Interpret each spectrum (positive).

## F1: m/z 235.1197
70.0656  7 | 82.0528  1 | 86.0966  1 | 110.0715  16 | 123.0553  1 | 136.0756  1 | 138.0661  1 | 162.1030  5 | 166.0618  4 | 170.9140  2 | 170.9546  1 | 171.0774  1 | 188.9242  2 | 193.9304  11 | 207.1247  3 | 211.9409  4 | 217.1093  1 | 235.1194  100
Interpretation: [M+H]+ of C11H14N4O2, probably Cyclo(his-pro), O=C1C(Cc2cnc[nH]2)N=C(O)C2CCCN12. Likely class: Carboxylic acids and derivatives. Estimated probability 0.79. Eluted at 49 s.
Peak assignments: 70.0656 C4H8N+ pyrrolinium (proline/pyrrolidine immonium); 86.0966 C5H12N+ (C6H3N3O2 lost); 110.0715 C5H8N3+ histidine immonium; 123.0553 C6H7N2O+ (C5H8N2O lost); 136.0756 C8H10NO+ (C3H5N3O lost); 138.0661 C6H8N3O+ (C5H7NO lost); 162.1030 C9H12N3+ (C2H3NO2 lost); 166.0618 C7H8N3O2+ (C4H7N lost); 207.1247 C10H15N4O+ (CO lost); 217.1093 C11H13N4O+ (H2O lost); 235.1194 C11H15N4O2+ (precursor)
Ranked candidates for C11H14N4O2 [M+H]+: Cyclo(his-pro), O=C1C(Cc2cnc[nH]2)N=C(O)C2CCCN12 (0.79); something else (0.21)

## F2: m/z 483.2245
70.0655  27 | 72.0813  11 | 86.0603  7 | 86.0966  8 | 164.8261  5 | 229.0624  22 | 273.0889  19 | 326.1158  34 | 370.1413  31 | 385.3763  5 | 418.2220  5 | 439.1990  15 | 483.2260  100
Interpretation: Ion formula probably C20H36N4NaO6S+. This scan alone may not settle the call. Estimated probability 0.73. Eluted at 239 s.
Peak assignments: 70.0655 C4H8N+; 72.0813 C4H10N+; 86.0603 C4H8NO+; 86.0966 C5H12N+; 326.1158 C12H21N3NaO4S+ (C8H15NO2 lost); 370.1413 C14H25N3NaO5S+ (C6H11NO lost); 439.1990 C18H32N4NaO5S+ (C2H4O lost); 483.2260 C20H36N4NaO6S+ (precursor)

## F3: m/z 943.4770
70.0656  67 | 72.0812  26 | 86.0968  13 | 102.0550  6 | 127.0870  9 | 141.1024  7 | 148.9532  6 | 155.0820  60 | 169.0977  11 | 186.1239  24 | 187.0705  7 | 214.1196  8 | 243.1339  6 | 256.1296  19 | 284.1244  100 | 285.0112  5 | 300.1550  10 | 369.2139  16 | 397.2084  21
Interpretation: Ion formula probably C40H67N10O16+. Estimated probability 0.74. Eluted at 253 s.
Peak assignments: 70.0656 C4H8N+; 72.0812 C4H10N+; 86.0968 C5H12N+; 102.0550 C4H8NO2+; 127.0870 C6H11N2O+; 141.1024 C7H13N2O+; 155.0820 C7H11N2O2+; 169.0977 C8H13N2O2+; 186.1239 C8H16N3O2+; 214.1196 C9H16N3O3+; 243.1339 C11H19N2O4+; 256.1296 C11H18N3O4+; 284.1244 C12H18N3O5+; 285.0112 C8H5N4O8+; 300.1550 C13H22N3O5+; 369.2139 C17H29N4O5+

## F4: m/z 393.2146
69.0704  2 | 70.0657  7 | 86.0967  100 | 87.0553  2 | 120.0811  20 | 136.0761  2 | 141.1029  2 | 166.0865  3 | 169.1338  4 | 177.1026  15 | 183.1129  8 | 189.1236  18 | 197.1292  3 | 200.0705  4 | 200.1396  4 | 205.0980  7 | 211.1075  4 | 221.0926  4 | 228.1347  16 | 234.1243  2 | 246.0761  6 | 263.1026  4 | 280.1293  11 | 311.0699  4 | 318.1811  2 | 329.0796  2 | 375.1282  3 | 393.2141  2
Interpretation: Tentatively Leu-Asn-Phe, CC(C)CC(N)C(=O)NC(CC(N)=O)C(=O)NC(Cc1ccccc1)C(=O)O or a related isomer (C19H28N4O5, [M+H]+). Likely class: Polypeptides. Estimated probability 0.52. Eluted at 255 s.
Peak assignments: 70.0657 C4H8N+; 86.0967 C5H12N+; 120.0811 C8H10N+; 177.1026 C10H13N2O+; 183.1129 C9H15N2O2+; 189.1236 C8H17N2O3+; 205.0980 C11H13N2O2+ (C8H16N2O3 lost); 211.1075 C10H15N2O3+ (C9H14N2O2 lost); 228.1347 C10H18N3O3+ (C9H11NO2 lost); 246.0761 C13H12NO4+ (C6H17N3O lost); 280.1293 C13H18N3O4+ (C6H11NO lost); 393.2141 C19H29N4O5+ (precursor)
Ranked candidates for C19H28N4O5 [M+H]+: Leu-Asn-Phe, CC(C)CC(N)C(=O)NC(CC(N)=O)C(=O)NC(Cc1ccccc1)C(=O)O (0.30); Ile-Asn-Phe, CCC(C)C(N)C(=O)NC(CC(N)=O)C(=O)NC(Cc1ccccc1)C(=O)O (0.10); something else (0.60)

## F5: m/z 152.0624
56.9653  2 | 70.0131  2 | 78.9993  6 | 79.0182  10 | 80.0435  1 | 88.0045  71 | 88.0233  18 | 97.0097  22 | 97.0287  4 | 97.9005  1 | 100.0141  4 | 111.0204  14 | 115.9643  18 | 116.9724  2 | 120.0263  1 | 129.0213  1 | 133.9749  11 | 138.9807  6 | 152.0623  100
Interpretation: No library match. Formula: undetermined. Eluted at 361 s.

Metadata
Species: Blautia obeum
Instrument: Q Exactive
Time: 48 h
Method: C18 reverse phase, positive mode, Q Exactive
Extract: methanol-water (1:1)
Medium: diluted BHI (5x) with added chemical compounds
Setting: anaerobic culture
Study: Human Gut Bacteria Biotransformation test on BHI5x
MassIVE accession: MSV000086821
